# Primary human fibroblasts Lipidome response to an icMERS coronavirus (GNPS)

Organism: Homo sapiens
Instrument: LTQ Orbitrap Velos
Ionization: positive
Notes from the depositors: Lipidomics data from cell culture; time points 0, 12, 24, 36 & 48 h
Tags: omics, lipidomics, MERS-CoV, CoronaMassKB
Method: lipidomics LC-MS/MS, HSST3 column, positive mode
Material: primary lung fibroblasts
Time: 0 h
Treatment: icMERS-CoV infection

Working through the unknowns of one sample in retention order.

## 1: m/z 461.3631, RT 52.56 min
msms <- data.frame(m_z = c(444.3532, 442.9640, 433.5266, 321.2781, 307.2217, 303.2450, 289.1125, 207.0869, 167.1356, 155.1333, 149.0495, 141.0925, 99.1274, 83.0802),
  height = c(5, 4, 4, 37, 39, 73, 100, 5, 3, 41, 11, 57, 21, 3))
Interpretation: Ion formula C29H49O4+; adduct and structure open. This scan alone may not settle the call. Much of the strong signal is not assigned to this ion.

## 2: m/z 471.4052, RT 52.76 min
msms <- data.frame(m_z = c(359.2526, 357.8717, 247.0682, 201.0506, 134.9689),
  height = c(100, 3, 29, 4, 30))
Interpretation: Ion formula C28H55O5+; adduct and structure open. This scan alone may not settle the call. Much of the strong signal is not assigned to this ion.

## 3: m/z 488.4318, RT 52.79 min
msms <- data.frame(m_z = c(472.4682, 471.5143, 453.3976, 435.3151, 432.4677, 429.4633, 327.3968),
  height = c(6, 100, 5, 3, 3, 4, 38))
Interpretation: Best ion formula, uncertain: C28H58NO5+. This scan alone may not settle the call. Much of the strong signal is not assigned to this ion.

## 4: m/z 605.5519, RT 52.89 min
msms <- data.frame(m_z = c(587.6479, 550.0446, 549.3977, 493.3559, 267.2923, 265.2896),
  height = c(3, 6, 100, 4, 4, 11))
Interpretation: Best ion formula, uncertain: C39H73O4+. This scan alone may not settle the call. Much of the strong signal is not assigned to this ion.

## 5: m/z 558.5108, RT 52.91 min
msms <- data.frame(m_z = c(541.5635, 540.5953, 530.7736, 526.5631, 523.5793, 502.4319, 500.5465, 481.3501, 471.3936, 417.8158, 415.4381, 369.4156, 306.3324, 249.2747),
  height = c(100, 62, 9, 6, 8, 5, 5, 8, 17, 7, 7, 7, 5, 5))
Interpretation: Best ion formula, uncertain: C33H68NO5+. This scan alone may not settle the call.

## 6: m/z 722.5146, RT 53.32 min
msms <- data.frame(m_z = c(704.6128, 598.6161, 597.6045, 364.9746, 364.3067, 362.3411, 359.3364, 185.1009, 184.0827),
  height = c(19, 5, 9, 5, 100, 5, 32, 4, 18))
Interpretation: Ion formula C41H73NO7P+; adduct and structure open. This scan alone may not settle the call.

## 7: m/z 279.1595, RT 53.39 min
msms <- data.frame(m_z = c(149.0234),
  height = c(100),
  label = c("C8H5O3+"))
Interpretation: Tentatively Dibutyl phthalate, CCCCOC(=O)c1ccccc1C(=O)OCCCC or a related isomer (C16H22O4, [M+H]+). Class: Benzene and substituted derivatives.
Possible structures for C16H22O4 [M+H]+ (probability): Dibutyl phthalate, CCCCOC(=O)c1ccccc1C(=O)OCCCC (52%); Diisobutyl phthalate, CC(C)COC(=O)c1ccccc1C(=O)OCC(C)C (7%); MEHP, CCCCC(CC)COC(=O)c1ccccc1C(=O)O (5%); none of these (36%)

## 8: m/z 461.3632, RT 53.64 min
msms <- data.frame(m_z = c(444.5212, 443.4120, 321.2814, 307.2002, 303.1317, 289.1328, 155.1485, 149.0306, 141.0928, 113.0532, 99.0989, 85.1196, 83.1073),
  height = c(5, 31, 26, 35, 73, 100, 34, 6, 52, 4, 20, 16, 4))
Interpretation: Ion formula C29H49O4+; adduct and structure open. This scan alone may not settle the call. Much of the strong signal is not assigned to this ion.
